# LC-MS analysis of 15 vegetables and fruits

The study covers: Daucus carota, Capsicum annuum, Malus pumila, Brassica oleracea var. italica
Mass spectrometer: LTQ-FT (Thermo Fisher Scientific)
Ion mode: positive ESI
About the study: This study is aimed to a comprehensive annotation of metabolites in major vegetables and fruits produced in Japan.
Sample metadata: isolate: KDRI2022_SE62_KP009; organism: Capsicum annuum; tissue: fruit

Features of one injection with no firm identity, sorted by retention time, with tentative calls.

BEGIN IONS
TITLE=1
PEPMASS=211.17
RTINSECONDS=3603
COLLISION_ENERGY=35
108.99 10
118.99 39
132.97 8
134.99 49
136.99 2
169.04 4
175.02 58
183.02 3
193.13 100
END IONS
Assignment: Best ion formula, uncertain: C13H23O2+. The call may need more than this one scan.

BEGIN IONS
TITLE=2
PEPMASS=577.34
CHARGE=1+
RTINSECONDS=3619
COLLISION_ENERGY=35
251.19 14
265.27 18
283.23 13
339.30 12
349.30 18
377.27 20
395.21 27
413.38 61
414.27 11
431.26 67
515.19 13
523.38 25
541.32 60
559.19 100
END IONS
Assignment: Best ion formula, uncertain: C32H49O9+. The call may need more than this one scan.

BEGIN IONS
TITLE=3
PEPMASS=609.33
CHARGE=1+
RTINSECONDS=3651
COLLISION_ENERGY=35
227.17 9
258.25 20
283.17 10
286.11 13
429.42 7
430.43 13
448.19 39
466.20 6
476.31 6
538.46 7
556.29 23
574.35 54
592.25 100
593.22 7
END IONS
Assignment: Best ion formula, uncertain: C33H45N4O7+. The call may need more than this one scan.

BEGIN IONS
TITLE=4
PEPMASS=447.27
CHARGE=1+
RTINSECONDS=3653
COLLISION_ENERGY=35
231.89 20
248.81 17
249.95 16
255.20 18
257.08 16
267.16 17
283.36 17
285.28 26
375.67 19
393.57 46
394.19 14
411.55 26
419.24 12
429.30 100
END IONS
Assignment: Best ion formula, uncertain: C26H39O6+. The call may need more than this one scan.

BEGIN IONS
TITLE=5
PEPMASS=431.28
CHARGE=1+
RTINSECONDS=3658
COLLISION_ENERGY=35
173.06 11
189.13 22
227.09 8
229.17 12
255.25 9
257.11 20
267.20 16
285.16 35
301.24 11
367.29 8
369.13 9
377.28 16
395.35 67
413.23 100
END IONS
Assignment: Best ion formula, uncertain: C24H40NaO5+. The call may need more than this one scan.

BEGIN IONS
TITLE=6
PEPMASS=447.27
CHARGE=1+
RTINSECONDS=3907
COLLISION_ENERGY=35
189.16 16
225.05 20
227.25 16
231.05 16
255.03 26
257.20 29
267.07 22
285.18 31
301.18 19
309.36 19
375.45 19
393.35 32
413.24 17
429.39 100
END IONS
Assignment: Best ion formula, uncertain: C26H39O6+. The call may need more than this one scan.

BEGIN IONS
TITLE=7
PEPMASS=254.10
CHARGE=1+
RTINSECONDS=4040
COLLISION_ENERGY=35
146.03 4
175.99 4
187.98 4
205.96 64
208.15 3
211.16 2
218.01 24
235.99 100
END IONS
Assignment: Best ion formula, uncertain: C12H16NO5+. The call may need more than this one scan.

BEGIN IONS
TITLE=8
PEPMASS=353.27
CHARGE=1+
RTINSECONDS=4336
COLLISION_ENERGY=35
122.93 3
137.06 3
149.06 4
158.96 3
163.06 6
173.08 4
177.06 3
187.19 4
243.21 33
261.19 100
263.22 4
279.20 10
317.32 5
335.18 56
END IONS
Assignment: Best ion formula, uncertain: C21H37O4+. The call may need more than this one scan.

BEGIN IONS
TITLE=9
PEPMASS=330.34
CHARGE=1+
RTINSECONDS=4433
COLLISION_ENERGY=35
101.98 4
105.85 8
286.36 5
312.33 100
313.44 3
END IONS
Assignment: Best ion formula, uncertain: C20H44NO2+. The call may need more than this one scan. Estimated probability 0.84.

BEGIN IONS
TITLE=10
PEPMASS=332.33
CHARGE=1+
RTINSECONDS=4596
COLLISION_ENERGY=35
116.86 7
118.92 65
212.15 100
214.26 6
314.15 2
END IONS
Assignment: Best ion formula, uncertain: C23H42N+. The call may need more than this one scan.

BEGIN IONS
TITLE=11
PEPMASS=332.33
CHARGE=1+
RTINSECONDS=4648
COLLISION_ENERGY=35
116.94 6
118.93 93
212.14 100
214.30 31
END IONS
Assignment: Best ion formula, uncertain: C23H42N+. The call may need more than this one scan.

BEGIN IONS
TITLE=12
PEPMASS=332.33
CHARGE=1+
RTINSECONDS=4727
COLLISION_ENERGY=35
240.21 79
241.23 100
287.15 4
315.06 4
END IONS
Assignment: Best ion formula, uncertain: C23H42N+. The call may need more than this one scan.

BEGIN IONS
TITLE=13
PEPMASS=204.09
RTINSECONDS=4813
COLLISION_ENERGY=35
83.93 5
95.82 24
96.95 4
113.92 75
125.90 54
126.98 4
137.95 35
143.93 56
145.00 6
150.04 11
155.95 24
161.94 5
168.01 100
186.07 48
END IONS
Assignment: Best ion formula, uncertain: C8H14NO5+. The call may need more than this one scan.

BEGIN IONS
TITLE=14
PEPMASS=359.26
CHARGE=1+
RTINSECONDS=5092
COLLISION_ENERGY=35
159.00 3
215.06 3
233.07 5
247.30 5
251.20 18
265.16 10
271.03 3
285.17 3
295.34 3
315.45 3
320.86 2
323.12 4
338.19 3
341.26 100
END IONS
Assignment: Best ion formula, uncertain: C23H35O3+. The call may need more than this one scan.

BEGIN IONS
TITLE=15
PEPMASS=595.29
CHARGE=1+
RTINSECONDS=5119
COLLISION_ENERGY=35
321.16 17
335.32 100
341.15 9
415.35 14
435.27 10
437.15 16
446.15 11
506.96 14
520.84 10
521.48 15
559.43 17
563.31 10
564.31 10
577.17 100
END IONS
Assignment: Best ion formula, uncertain: C27H48O12P+. The call may need more than this one scan.
